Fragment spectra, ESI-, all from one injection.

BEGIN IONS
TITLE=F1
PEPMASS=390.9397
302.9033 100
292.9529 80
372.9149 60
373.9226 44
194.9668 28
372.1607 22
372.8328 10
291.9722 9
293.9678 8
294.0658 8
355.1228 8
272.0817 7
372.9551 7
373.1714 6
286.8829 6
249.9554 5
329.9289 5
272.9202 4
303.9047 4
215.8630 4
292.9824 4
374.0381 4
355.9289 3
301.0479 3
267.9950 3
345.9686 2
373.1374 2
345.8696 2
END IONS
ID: Reads as inorganic or metal-containing ion. Confidence 0.65. Collision energy 35.

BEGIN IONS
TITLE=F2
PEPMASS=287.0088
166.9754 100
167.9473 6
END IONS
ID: Reads as inorganic or metal-containing ion. Confidence 0.65. Collision energy 35.

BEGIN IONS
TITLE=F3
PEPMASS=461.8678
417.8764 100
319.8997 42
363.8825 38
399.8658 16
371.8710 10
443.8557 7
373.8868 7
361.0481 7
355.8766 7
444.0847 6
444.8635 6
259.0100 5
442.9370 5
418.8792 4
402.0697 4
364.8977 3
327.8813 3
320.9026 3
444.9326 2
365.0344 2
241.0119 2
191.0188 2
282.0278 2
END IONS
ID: Reads as inorganic or metal-containing ion. Confidence 0.65. Collision energy 35.
